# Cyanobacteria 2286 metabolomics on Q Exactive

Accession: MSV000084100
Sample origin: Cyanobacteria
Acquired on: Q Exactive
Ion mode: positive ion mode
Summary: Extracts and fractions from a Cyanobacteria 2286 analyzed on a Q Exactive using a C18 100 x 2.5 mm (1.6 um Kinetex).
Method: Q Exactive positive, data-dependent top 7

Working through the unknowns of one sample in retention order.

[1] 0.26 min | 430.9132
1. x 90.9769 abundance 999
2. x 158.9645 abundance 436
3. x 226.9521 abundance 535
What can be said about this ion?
Likely inorganic or metal-containing ion.

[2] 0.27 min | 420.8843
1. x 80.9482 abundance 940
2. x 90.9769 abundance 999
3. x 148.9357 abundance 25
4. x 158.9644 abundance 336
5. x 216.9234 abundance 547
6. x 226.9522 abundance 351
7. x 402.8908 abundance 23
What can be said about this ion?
Likely inorganic or metal-containing ion.

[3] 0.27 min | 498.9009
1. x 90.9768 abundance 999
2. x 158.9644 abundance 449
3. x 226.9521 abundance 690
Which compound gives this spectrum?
Probably not a sample metabolite as such: salt cluster ion, C7H3O10F6Na6+.

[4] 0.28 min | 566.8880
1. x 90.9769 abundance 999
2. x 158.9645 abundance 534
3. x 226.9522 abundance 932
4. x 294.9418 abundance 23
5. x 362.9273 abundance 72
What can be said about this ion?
Likely inorganic or metal-containing ion.

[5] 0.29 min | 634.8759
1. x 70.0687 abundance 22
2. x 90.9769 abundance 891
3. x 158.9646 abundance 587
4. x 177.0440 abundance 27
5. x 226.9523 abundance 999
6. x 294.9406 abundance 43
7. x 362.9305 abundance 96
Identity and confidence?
Likely inorganic or metal-containing ion.

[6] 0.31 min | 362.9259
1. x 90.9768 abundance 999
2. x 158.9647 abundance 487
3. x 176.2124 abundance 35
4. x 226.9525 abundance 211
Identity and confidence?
Likely inorganic or metal-containing ion.

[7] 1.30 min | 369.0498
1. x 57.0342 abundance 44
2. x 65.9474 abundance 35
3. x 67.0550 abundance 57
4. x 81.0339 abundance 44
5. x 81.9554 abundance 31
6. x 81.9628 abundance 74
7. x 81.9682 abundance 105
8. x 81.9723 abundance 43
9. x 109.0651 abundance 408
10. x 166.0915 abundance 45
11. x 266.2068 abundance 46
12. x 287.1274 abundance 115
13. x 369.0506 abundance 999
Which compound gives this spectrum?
No annotation.

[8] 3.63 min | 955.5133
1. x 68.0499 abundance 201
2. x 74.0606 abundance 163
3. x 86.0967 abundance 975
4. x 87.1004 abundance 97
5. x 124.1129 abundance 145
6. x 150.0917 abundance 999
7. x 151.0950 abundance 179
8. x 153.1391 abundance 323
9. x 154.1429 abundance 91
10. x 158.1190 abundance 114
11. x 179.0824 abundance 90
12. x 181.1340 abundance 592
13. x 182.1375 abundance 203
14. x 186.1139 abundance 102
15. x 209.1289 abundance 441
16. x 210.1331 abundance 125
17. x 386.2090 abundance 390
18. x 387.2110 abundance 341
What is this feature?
No annotation.
